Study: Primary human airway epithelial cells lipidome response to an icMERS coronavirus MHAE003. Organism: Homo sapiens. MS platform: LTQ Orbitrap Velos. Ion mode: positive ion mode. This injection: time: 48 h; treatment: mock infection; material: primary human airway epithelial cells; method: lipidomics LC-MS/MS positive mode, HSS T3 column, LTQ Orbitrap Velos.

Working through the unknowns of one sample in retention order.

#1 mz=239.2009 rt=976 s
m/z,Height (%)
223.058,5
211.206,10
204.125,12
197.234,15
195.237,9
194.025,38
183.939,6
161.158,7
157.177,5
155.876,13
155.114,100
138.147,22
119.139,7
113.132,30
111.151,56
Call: Ion formula probably C15H27O2+. This scan alone may not settle the call. Some main peaks are unassigned, so the spectrum may be mixed.

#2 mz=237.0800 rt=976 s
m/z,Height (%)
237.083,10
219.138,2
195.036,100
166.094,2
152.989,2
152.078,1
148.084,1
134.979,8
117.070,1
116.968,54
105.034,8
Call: Ion formula probably C10H13N4OS+. This scan alone may not settle the call. Some main peaks are unassigned, so the spectrum may be mixed.

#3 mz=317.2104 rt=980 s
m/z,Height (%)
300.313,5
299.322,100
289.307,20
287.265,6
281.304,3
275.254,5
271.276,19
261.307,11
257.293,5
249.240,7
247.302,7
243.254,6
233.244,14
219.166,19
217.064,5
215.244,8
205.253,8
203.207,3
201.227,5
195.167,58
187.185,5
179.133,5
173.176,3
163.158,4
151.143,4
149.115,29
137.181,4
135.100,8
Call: Composition C20H29O3+; not identified further. This scan alone may not settle the call. Some main peaks are unassigned, so the spectrum may be mixed.

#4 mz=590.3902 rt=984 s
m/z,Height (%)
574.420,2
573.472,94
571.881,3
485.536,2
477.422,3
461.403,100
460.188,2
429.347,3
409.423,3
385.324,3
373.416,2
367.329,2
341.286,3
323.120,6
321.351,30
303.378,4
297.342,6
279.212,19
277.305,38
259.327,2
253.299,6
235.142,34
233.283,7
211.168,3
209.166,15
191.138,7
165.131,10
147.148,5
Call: Composition C30H56NO10+; not identified further. This scan alone may not settle the call. Some main peaks are unassigned, so the spectrum may be mixed.

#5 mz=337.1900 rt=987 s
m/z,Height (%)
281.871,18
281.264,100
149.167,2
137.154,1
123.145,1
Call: Ion formula probably C21H25N2O2+. Some main peaks are unassigned, so the spectrum may be mixed.

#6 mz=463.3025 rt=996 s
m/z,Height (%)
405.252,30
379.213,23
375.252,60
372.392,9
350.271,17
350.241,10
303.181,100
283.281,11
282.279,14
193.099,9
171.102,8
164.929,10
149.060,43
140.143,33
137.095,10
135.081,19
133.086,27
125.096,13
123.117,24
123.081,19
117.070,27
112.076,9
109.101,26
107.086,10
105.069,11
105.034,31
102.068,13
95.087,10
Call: Fragments with one fitting formula: 171.102 C9H15O3+, 140.143 C9H18N+, 133.086 C6H13O3+, 123.117 C9H15+, 123.081 C8H11O+, 117.070 C9H9+, 112.076 C6H10NO+, 109.101 C8H13+, 107.086 C8H11+, 95.087 C7H11+. Often a marker: 133.086 (polyethylene glycol unit); isomers are possible. No formula scored well. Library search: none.

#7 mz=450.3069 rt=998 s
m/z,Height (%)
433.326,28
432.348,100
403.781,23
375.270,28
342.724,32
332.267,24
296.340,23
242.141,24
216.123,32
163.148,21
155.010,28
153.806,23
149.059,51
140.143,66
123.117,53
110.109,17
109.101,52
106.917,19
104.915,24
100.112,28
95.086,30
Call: Fragments with one fitting formula: 163.148 C12H19+, 140.143 C9H18N+, 123.117 C9H15+, 109.101 C8H13+, 100.112 C6H14N+, 95.086 C7H11+. No formula scored well. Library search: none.

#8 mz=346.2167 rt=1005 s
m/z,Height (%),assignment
331.168,7,
328.260,6,
328.226,11,
314.204,3,
290.174,3,
285.687,3,
269.897,2,
245.149,3,
244.137,2,
233.149,4,
232.276,3,
207.116,100,C16H15+
193.100,5,
181.101,5,C14H13+
150.064,3,
149.945,2,
149.060,7,
135.080,5,C9H11O+
131.086,3,
129.070,29,C10H9+
123.117,3,
117.070,84,C9H9+
115.982,2,
109.102,4,
108.044,4,
91.054,62,C7H7+
Call: Ion formula probably C24H28NO+. (p = 0.60)

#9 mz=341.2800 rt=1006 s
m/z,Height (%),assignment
341.282,10,C19H37N2O3+ precursor
285.163,11,
284.150,4,
241.135,5,
214.180,9,C12H24NO2+
185.073,2,
183.149,57,C10H19N2O+
169.133,13,C9H17N2O+
168.138,11,C10H18NO+
155.154,7,C9H19N2+
138.128,100,C9H16N+
135.081,2,
127.087,4,C6H11N2O+
126.091,18,C7H12NO+
124.112,4,C8H14N+
123.117,25,C9H15+
121.101,13,C9H13+
112.076,25,C6H10NO+
109.101,3,
105.070,2,
105.034,11,C7H5O+
99.092,15,C5H11N2+
97.101,2,
96.081,5,C6H10N+
95.086,3,
94.065,2,
93.070,4,
91.054,2,
Call: Ion formula probably C19H37N2O3+. (p = 0.63)

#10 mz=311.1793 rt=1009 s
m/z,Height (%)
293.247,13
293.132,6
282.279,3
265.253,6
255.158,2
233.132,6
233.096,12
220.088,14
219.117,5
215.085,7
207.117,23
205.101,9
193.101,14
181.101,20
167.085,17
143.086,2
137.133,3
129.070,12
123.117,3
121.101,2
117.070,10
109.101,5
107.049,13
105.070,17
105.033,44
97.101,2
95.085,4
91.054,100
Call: Fragments with one fitting formula: 129.070 C10H9+, 117.070 C9H9+, 105.070 C8H9+, 91.054 C7H7+. Often a marker: 91.054 (benzyl or tropylium); isomers are possible. Candidate ion formulas, none certain: C21H24FO+ 0.16. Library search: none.

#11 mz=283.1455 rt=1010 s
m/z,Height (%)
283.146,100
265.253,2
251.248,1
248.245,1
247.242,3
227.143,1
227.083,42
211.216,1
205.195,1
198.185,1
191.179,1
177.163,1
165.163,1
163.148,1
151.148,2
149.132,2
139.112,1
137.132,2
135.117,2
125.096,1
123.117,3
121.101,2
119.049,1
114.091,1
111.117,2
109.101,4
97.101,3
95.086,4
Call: Precursor loses C4H8 to 227.083. Fragments with one fitting formula: 137.132 C10H17+, 123.117 C9H15+, 111.117 C8H15+, 109.101 C8H13+, 97.101 C7H13+, 95.086 C7H11+. Candidate ion formulas, none certain: C16H24ClO2+ 0.11. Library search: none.

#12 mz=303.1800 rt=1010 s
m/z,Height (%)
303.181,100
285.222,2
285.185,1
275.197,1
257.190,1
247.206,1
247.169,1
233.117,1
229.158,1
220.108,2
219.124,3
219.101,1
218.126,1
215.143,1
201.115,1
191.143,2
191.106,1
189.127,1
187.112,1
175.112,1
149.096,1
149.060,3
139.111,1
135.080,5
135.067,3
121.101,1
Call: Fragments with one fitting formula: 121.101 C9H13+. Candidate ion formulas, none certain: C16H23N4O2+ 0.13. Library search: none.

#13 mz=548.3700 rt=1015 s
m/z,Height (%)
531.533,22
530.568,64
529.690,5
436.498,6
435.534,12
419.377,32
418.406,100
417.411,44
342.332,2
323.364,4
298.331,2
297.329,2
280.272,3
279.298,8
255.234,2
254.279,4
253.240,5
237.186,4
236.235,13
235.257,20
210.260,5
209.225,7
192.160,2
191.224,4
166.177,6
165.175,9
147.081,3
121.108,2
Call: Ion formula probably C28H55NO7P+. This scan alone may not settle the call. Some main peaks are unassigned, so the spectrum may be mixed.

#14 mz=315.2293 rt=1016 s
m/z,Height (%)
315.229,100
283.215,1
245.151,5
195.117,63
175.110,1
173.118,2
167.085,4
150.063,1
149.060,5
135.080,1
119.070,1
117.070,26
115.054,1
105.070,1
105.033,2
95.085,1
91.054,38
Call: Fragments with one fitting formula: 91.054 C7H7+. Often a marker: 91.054 (benzyl or tropylium); isomers are possible. No formula scored well. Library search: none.

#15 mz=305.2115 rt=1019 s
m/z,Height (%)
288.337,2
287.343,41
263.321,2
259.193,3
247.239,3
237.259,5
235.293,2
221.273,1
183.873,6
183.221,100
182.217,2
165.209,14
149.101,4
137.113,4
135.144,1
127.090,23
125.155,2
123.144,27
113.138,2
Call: Composition C19H29O3+; not identified further. This scan alone may not settle the call. Some main peaks are unassigned, so the spectrum may be mixed.

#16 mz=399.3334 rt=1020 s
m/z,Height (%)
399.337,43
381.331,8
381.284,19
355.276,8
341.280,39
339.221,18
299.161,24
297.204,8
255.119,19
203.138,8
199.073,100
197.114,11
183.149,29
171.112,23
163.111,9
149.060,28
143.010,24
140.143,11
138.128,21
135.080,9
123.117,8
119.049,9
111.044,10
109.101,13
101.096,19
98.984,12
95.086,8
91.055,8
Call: Fragments with one fitting formula: 140.143 C9H18N+, 138.128 C9H16N+, 123.117 C9H15+, 109.101 C8H13+, 95.086 C7H11+, 91.055 C7H7+. No formula scored well. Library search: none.

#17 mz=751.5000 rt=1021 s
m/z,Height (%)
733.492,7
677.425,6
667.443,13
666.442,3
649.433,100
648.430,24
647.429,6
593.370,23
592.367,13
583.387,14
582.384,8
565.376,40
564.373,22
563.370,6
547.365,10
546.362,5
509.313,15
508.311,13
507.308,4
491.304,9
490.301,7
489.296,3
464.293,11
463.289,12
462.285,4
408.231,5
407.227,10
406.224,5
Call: Candidate ion formulas, none certain: C41H72N2O8P+ 0.34. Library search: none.

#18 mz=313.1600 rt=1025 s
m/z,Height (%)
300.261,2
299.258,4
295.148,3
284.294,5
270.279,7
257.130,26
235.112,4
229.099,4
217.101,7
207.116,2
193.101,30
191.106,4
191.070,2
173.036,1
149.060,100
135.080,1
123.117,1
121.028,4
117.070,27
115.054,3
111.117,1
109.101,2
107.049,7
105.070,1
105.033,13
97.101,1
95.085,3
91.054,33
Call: Ion formula probably C23H21O+. The call may need more than this one scan.

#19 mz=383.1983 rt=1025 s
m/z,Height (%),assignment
383.197,100,C22H27N2O4+ precursor
365.208,2,
354.338,2,
351.205,2,
347.255,2,
327.077,2,
315.229,4,
313.180,2,C20H25O3+
290.274,1,
261.148,13,C16H21O3+
243.138,2,C16H19O2+
219.138,2,C14H19O2+
215.143,1,C15H19O+
205.122,3,C13H17O2+
191.106,8,C12H15O2+
191.070,4,C11H11O3+
179.070,2,C10H11O3+
177.091,2,C11H13O2+
177.055,2,C10H9O3+
163.112,5,C11H15O+
149.096,1,C10H13O+
149.060,12,C9H9O2+
140.143,2,C9H18N+
135.080,3,C9H11O+
123.117,2,C9H15+
119.049,2,C8H7O+
105.034,1,C7H5O+
95.086,1,C7H11+
Call: C22H27N2O4+; most likely C22H26N2O4 as [M+H]+. No structure assigned. (p = 0.71)
